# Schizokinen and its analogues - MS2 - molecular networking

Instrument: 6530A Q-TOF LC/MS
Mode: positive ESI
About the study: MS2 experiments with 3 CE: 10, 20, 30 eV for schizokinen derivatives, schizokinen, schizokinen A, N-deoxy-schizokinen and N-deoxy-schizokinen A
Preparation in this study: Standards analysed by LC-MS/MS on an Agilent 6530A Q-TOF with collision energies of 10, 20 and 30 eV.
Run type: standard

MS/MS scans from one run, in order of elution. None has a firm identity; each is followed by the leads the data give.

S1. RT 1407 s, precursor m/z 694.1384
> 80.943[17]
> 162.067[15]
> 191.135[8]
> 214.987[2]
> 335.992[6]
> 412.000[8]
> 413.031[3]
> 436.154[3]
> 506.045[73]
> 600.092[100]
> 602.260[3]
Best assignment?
Ion formula probably C36H31N3O6P3+. A better scan would help confirm this.

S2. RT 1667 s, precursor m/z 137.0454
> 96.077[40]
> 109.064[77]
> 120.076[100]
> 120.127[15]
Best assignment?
Ion formula probably C5H5N4O+.

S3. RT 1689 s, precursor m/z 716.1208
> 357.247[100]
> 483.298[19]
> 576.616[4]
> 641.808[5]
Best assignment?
Ion formula probably C36H30N3NaO6P3+. This ion alone may not settle the call. Some main peaks are unassigned, so the spectrum may be mixed.

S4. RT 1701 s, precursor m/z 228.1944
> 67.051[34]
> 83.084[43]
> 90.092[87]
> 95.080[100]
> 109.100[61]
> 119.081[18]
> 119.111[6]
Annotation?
Low-mass fragments fit 109.100 C8H13+. No confident formula. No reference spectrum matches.

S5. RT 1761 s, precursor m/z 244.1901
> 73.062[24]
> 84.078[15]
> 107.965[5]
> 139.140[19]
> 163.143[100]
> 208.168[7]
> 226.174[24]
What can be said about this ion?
Ion formula probably C13H26NO3+. Some main peaks are unassigned, so the spectrum may be mixed.
